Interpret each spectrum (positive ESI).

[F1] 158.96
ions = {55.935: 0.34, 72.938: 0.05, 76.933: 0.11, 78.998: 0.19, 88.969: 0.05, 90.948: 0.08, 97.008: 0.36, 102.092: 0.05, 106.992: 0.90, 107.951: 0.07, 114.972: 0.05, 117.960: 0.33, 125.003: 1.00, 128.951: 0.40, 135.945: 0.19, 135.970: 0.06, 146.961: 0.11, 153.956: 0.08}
Probably not a sample metabolite as such: calcium adduct ion, CaC4H2NO2Na+. Confidence 0.69. RT 4.7 min.

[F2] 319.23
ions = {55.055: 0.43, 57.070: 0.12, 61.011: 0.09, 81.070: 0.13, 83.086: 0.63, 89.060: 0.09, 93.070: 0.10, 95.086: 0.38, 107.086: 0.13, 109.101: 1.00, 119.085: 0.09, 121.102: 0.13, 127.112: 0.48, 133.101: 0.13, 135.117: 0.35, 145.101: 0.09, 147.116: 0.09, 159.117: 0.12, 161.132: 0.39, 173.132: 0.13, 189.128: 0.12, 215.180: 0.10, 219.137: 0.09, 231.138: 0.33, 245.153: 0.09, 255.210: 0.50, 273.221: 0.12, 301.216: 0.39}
Small ions: 127.112 C8H15O+, 119.085 C9H11+, 109.101 C8H13+, 107.086 C8H11+, 95.086 C7H11+, 93.070 C7H9+, 89.060 C4H9O2+, 83.086 C6H11+, 81.070 C6H9+, 57.070 C4H9+. No formula scored well. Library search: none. RT 4.7 min.

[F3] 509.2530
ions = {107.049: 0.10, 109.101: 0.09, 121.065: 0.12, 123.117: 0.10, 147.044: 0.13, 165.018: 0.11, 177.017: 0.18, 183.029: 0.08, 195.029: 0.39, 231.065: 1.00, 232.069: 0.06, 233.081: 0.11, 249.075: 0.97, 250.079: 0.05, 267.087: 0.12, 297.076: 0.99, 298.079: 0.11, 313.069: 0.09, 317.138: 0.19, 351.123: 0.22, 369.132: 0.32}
Small ions: 165.018 C8H5O4+, 123.117 C9H15+, 121.065 C8H9O+, 109.101 C8H13+, 107.049 C7H7O+. No formula scored well. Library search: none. RT 4.7 min.

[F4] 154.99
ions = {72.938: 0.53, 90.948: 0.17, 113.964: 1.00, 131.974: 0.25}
Reads as inorganic or metal-containing ion. Confidence 0.80. RT 4.7 min.

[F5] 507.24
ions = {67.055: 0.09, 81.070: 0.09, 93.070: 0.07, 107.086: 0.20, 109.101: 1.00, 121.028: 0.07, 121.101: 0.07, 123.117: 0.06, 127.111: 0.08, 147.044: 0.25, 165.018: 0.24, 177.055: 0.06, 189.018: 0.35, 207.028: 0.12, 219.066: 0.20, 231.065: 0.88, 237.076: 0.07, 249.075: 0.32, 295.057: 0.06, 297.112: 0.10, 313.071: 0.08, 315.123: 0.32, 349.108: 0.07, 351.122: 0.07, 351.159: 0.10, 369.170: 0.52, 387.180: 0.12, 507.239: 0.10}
Small ions: 123.117 C9H15+, 109.101 C8H13+, 107.086 C8H11+, 93.070 C7H9+, 81.070 C6H9+, 67.055 C5H7+. No formula scored well. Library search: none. RT 4.7 min.

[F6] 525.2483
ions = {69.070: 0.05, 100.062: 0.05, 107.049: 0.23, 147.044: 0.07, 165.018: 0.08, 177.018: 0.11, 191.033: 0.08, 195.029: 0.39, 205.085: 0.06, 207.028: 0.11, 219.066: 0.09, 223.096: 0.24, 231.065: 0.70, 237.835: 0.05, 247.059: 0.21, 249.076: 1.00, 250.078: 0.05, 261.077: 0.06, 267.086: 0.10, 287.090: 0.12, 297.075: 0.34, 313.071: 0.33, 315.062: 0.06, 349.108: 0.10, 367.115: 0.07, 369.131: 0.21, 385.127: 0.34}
Small ions: 107.049 C7H7O+, 69.070 C5H9+. No formula scored well. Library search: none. RT 4.7 min.

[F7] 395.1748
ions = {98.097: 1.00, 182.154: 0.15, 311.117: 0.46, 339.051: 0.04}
Small ions: 98.097 C6H12N+. No formula scored well. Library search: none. RT 4.7 min.

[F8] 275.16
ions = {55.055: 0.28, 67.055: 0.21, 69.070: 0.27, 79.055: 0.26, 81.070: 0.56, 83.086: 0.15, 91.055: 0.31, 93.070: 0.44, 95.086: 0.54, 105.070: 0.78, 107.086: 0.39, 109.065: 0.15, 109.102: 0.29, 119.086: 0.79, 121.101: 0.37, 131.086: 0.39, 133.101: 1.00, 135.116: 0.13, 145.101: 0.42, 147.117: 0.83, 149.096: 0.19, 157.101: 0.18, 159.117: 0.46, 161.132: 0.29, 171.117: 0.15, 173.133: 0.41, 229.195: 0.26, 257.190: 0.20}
Small ions: 149.096 C10H13O+, 147.117 C11H15+, 133.101 C10H13+, 119.086 C9H11+, 109.102 C8H13+, 109.065 C7H9O+, 107.086 C8H11+, 105.070 C8H9+, 95.086 C7H11+, 93.070 C7H9+, 91.055 C7H7+, 83.086 C6H11+, 81.070 C6H9+, 79.055 C6H7+, 69.070 C5H9+, 67.055 C5H7+, 55.055 C4H7+. No formula scored well. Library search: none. RT 4.7 min.

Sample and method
Sample origin: Euphorbiaceae
MS platform: Q-Exactive Plus
Preparation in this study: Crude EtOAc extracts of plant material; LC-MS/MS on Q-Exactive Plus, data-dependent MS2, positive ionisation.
Material: plant crude extract
Extract: ethyl acetate
Method: Q-Exactive Plus, ddMS2, positive mode
Setting: New Caledonia
Dataset: New Caledonian Euphorbiaceae part2
